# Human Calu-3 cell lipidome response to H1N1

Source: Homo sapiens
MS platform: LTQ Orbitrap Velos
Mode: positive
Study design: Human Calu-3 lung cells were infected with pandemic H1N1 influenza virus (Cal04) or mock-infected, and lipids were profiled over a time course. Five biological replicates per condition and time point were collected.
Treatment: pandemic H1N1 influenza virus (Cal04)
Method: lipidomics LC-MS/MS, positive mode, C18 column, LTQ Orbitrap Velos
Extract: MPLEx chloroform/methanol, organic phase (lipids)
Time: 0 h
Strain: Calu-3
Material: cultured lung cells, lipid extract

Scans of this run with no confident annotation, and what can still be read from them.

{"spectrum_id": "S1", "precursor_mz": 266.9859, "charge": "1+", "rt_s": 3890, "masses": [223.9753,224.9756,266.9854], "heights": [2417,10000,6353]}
Likely inorganic or metal-containing ion. (p = 0.80)

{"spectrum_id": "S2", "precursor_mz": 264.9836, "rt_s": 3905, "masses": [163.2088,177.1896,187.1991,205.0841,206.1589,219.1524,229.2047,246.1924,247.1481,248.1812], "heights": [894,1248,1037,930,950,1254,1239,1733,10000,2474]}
Likely inorganic or metal-containing ion. A better scan would help confirm this. (p = 0.78)

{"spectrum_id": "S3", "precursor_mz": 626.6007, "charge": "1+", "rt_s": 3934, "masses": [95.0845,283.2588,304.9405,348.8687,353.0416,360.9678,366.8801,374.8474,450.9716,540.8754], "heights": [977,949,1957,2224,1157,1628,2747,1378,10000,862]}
Likely inorganic or metal-containing ion. (p = 0.65)
